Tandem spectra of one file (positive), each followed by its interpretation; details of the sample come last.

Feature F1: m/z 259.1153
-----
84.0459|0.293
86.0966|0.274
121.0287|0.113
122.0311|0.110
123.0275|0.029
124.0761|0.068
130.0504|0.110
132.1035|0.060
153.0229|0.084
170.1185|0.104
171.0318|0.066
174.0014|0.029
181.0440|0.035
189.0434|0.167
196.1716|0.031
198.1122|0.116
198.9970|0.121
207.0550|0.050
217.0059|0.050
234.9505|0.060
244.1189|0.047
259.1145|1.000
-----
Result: Small ions: 124.0761 C7H10NO+, 86.0966 C5H12N+. No confident formula. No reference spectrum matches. tR 56 s.

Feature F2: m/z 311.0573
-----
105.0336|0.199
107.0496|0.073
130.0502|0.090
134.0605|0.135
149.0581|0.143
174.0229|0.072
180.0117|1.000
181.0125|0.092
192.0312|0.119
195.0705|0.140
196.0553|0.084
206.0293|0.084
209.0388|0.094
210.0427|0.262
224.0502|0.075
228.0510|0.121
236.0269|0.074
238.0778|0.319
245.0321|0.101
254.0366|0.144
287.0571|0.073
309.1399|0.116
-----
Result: Small ions: 107.0496 C7H7O+. No confident formula. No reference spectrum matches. tR 91 s.

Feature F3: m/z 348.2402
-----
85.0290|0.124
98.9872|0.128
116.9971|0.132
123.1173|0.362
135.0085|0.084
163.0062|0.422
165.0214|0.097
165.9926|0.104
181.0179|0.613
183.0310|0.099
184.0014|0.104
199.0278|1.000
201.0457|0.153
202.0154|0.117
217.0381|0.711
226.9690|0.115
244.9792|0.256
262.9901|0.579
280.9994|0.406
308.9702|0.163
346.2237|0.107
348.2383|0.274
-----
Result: Small ions: 123.1173 C9H15+, 85.0290 C4H5O2+. No confident formula. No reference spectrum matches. tR 142 s.

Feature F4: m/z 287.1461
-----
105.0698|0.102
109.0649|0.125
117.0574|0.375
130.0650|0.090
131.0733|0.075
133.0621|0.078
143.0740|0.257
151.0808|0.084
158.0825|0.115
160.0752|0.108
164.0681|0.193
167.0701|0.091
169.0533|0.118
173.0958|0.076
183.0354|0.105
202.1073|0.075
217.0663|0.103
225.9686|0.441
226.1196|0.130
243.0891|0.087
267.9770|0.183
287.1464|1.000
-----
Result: Small ions: 130.0650 C9H8N+, 109.0649 C7H9O+, 105.0698 C8H9+. No confident formula. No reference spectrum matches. tR 178 s.

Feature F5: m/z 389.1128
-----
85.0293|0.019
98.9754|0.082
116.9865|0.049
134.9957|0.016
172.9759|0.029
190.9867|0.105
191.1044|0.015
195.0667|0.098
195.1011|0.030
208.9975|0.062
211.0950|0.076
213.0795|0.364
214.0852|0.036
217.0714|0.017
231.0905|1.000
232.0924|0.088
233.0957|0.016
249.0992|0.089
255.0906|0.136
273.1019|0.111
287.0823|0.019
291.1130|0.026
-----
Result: Formula candidates: C14H21N4O7S+ 0.11. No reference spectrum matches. tR 185 s.

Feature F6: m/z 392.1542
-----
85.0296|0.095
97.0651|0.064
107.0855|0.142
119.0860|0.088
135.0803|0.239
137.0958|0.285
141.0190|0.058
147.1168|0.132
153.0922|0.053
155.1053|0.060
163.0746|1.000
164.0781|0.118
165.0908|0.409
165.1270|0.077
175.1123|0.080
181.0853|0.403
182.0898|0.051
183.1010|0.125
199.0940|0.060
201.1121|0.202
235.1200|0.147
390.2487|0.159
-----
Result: C16H26NO10+; most likely C16H22O10 as [M+NH4]+. No structure assigned. tR 191 s.
Peaks:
  97.0651 C6H9O+
  107.0855 C8H11+
  119.0860 C9H11+
  135.0803 C9H11O+
  137.0958 C9H13O+
  141.0190 C6H5O4+
  147.1168 C11H15+
  153.0922 C9H13O2+
  165.0908 C10H13O2+
  165.1270 C11H17O+
  175.1123 C12H15O+
  183.1010 C10H15O3+
  201.1121 C10H17O4+ loss of C6H9NO6
  235.1200 C13H17NO3+•

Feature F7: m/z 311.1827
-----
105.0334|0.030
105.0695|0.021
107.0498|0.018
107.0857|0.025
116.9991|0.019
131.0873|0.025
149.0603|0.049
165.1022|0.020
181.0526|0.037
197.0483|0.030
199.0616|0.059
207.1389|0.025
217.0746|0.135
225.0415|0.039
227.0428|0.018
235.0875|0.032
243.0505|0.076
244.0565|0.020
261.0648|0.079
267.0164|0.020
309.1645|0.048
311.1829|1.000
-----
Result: Small ions: 107.0857 C8H11+, 107.0498 C7H7O+, 105.0695 C8H9+. No confident formula. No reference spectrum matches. tR 195 s.

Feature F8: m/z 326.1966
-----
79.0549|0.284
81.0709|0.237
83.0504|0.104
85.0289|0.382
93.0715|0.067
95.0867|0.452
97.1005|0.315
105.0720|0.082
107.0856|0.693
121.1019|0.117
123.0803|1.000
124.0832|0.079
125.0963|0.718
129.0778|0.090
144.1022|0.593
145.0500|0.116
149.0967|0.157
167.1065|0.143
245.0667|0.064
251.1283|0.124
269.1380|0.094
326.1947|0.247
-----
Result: Ion formula probably C17H28NO5+. This spectrum alone may not be enough to confirm it. tR 209 s.
Peaks:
  79.0549 C6H7+
  81.0709 C6H9+
  85.0289 C4H5O2+
  95.0867 C7H11+
  97.1005 C7H13+
  107.0856 C8H11+
  121.1019 C9H13+
  123.0803 C8H11O+
  125.0963 C8H13O+
  144.1022 C7H14NO2+ loss of C10H14O3
  145.0500 C6H9O4+ loss of C11H19NO
  149.0967 C10H13O+ loss of C7H15NO4
  167.1065 C10H15O2+ loss of C7H13NO3
  251.1283 C14H19O4+ loss of C3H9NO
  269.1380 C14H21O5+ loss of C3H7N
  326.1947 C17H28NO5+ precursor

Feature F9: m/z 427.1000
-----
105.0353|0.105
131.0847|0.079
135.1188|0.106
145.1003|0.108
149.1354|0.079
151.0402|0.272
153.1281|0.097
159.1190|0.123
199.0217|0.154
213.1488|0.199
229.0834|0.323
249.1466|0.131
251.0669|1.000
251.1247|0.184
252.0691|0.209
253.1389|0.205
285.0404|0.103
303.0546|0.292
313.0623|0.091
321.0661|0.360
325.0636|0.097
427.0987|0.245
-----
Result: The ion is C20H20NaO9+. Another ion of the same compound would help confirm this. tR 237 s.

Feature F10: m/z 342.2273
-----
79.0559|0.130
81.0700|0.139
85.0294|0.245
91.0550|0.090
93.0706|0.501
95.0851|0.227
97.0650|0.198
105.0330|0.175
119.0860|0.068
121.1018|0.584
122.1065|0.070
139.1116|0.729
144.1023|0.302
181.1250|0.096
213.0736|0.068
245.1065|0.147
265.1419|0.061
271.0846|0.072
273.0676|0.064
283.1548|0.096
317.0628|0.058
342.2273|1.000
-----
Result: Ion formula probably C18H32NO5+. Another ion of the same compound would help confirm this. tR 238 s.
Peaks:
  81.0700 C6H9+
  85.0294 C4H5O2+
  91.0550 C7H7+
  93.0706 C7H9+
  95.0851 C7H11+
  97.0650 C6H9O+
  105.0330 C7H5O+
  119.0860 C9H11+
  121.1018 C9H13+
  139.1116 C9H15O+
  144.1023 C7H14NO2+ loss of C11H18O3
  283.1548 C15H23O5+ loss of C3H9N
  342.2273 C18H32NO5+ precursor

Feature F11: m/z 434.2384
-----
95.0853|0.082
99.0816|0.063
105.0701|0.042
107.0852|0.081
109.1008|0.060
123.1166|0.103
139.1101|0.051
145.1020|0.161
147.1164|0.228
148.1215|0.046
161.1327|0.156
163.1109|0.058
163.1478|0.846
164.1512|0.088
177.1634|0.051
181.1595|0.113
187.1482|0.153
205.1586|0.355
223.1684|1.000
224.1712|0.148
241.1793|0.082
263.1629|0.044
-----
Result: C20H36NO9+; most likely C20H32O9 as [M+NH4]+. No structure assigned. tR 269 s.
Peaks:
  95.0853 C7H11+
  99.0816 C6H11O+
  105.0701 C8H9+
  107.0852 C8H11+
  109.1008 C8H13+
  123.1166 C9H15+
  145.1020 C11H13+
  147.1164 C11H15+
  161.1327 C12H17+
  163.1478 C12H19+
  177.1634 C13H21+
  181.1595 C12H21O+
  187.1482 C14H19+
  205.1586 C14H21O+

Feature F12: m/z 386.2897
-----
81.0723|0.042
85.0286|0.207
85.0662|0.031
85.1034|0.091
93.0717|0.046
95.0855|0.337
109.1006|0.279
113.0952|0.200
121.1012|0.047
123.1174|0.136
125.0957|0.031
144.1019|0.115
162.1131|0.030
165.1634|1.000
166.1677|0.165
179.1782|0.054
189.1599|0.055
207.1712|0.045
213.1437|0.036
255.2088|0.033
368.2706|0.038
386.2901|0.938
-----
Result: A weak lead: CAR 14:1;O, C21H39NO5, [M+H]+. tR 287 s.
Peaks:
  85.0286 C4H5O2+
  95.0855 C7H11+
  109.1006 C8H13+
  121.1012 C9H13+
  123.1174 C9H15+
  144.1019 C7H14NO2+
  165.1634 C12H21+
  386.2901 C21H40NO5+ precursor

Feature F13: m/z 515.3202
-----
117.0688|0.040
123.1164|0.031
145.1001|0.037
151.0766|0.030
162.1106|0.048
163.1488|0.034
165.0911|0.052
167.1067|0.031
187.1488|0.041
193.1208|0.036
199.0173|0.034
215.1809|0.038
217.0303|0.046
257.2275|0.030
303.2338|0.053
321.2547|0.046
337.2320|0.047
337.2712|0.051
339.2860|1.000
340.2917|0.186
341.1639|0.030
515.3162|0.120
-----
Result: C25H48NaO9+; most likely C25H48O9 as [M+Na]+. No structure assigned. tR 294 s.

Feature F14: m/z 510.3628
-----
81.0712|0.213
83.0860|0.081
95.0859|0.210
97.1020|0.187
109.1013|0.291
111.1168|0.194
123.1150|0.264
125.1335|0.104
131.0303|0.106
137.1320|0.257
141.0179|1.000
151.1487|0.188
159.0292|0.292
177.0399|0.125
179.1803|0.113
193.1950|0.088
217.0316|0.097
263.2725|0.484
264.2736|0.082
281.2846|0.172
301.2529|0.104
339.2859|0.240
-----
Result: Ion formula probably C25H52NO9+. tR 310 s.
Peaks:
  83.0860 C6H11+
  95.0859 C7H11+
  97.1020 C7H13+
  109.1013 C8H13+
  111.1168 C8H15+
  125.1335 C9H17+
  137.1320 C10H17+
  141.0179 C6H5O4+
  151.1487 C11H19+
  159.0292 C6H7O5+
  177.0399 C6H9O6+
  179.1803 C13H23+
  193.1950 C14H25+
  281.2846 C19H37O+

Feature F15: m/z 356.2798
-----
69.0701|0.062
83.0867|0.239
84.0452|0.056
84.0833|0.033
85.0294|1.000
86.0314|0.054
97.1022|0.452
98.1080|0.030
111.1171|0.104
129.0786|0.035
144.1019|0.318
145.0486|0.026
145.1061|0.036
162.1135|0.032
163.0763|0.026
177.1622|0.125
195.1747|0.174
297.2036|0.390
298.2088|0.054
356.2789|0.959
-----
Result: C20H38NO4+; most likely C20H37NO4 as [M+H]+. No structure assigned. Class: Fatty Acyls. This scan alone may not settle the call. tR 334 s.
Peaks:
  69.0701 C5H9+
  84.0452 C4H6NO+
  85.0294 C4H5O2+
  97.1022 C7H13+
  111.1171 C8H15+
  144.1019 C7H14NO2+
  195.1747 C13H23O+ loss of C7H15NO3
  356.2789 C20H38NO4+ precursor

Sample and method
Source: Homo sapiens
Instrument: impact
Study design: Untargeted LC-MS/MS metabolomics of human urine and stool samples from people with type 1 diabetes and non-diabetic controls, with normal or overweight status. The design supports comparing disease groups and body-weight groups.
Material: Urine
Method: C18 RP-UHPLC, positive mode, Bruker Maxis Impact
Clinical group: type 1 diabetes
Dataset: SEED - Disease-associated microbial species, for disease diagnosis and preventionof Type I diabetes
